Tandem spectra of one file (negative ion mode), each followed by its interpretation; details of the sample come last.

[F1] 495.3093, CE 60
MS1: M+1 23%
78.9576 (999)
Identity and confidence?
Best ion formula, uncertain: C24H48O8P-. Eluted at 9.6 min.

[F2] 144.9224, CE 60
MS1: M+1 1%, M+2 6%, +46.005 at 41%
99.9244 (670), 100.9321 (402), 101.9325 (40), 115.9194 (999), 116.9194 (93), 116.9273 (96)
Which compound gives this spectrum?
Reads as inorganic or metal-containing ion. Estimated probability 0.80. Eluted at 9.7 min.

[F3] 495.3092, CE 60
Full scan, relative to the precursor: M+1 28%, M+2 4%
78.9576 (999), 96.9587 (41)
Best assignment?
Best ion formula, uncertain: C24H48O8P-. This scan alone may not settle the call. Eluted at 9.9 min.

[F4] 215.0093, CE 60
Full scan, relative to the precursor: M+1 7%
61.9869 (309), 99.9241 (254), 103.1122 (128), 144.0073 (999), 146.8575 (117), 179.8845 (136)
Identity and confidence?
Reads as inorganic or metal-containing ion. Estimated probability 0.80. Eluted at 9.9 min.

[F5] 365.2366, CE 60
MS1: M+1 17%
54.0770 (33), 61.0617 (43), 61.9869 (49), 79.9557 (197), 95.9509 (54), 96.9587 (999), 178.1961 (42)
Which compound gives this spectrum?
The ion is C18H37O5S-. Eluted at 9.9 min.

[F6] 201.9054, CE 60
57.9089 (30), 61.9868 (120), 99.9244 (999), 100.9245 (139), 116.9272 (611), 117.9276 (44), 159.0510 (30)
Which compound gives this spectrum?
Reads as inorganic or metal-containing ion. Estimated probability 0.80. Eluted at 9.9 min.

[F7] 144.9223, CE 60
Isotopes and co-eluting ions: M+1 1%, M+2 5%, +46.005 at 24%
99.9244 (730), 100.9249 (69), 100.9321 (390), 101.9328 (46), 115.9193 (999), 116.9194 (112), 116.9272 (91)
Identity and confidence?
Reads as inorganic or metal-containing ion. Estimated probability 0.80. Eluted at 9.9 min.

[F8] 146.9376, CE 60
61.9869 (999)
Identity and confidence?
Reads as inorganic or metal-containing ion. Estimated probability 0.80. The spectrum may be mixed. Eluted at 9.9 min.

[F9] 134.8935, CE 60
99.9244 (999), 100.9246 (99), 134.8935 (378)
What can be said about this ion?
Reads as inorganic or metal-containing ion. This scan alone may not settle the call. Estimated probability 0.78. Eluted at 10.0 min.

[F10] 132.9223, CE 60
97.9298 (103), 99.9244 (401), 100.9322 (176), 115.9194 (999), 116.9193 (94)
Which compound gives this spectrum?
Reads as inorganic or metal-containing ion. Estimated probability 0.80. Eluted at 10.0 min.

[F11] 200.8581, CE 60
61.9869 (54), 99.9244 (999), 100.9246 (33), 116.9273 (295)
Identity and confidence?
Reads as inorganic or metal-containing ion. Estimated probability 0.80. Eluted at 10.0 min.

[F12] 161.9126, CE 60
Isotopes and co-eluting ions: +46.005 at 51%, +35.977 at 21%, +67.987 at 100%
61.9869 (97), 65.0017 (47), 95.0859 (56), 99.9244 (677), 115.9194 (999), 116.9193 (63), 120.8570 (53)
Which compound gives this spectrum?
Reads as inorganic or metal-containing ion. Estimated probability 0.80. Eluted at 10.0 min.

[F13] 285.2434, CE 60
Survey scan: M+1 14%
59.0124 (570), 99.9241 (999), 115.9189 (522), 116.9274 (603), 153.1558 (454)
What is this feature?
Best ion formula, uncertain: C17H33O3-. This scan alone may not settle the call. Some main peaks are unassigned, so the spectrum may be mixed. Eluted at 10.0 min.

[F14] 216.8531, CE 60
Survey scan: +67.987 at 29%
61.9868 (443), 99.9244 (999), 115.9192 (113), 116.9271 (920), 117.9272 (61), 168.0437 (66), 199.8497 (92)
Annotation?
Reads as inorganic or metal-containing ion. Estimated probability 0.80. Eluted at 10.0 min.

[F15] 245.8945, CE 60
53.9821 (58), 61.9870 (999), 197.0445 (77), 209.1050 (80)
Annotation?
Reads as inorganic or metal-containing ion. Estimated probability 0.65. Eluted at 10.0 min.

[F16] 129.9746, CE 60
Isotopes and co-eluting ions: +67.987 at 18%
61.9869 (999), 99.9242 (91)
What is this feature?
Reads as inorganic or metal-containing ion. Estimated probability 0.80. Eluted at 10.0 min.

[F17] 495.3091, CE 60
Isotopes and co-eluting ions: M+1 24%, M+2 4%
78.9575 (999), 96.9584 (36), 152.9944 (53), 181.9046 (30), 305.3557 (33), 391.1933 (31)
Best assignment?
Best ion formula, uncertain: C24H48O8P-. This scan alone may not settle the call. Some main peaks are unassigned, so the spectrum may be mixed. Eluted at 10.1 min.

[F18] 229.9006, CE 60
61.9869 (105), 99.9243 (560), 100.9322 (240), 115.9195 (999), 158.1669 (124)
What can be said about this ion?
Reads as inorganic or metal-containing ion. Estimated probability 0.80. Eluted at 10.2 min.

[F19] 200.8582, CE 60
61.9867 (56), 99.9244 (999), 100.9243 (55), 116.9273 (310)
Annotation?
Reads as inorganic or metal-containing ion. Estimated probability 0.80. Eluted at 10.2 min.

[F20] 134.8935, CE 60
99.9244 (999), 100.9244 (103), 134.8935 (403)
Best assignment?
Reads as inorganic or metal-containing ion. Estimated probability 0.80. Eluted at 10.2 min.

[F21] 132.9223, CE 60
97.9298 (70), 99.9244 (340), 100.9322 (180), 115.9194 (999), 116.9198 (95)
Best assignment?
Reads as inorganic or metal-containing ion. Estimated probability 0.80. Eluted at 10.2 min.

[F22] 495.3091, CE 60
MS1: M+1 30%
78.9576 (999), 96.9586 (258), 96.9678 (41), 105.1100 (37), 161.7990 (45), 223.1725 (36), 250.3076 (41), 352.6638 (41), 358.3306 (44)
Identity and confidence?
Best ion formula, uncertain: C29H44NaO5-. Another ion of the same compound would help confirm this. Some main peaks are unassigned, so the spectrum may be mixed. Eluted at 10.3 min.

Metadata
Sample origin: Rattus norvegicus
Mass spectrometer: Thermo Q Exactive Orbitrap
Preparation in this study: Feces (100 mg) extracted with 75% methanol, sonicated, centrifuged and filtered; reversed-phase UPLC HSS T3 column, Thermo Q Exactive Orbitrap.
Health: CCl4-induced liver fibrosis
Treatment: normal saline (CCl4 model control)
Material: feces
Time: 2 weeks
Sample metadata: sample source: normal saline
Project: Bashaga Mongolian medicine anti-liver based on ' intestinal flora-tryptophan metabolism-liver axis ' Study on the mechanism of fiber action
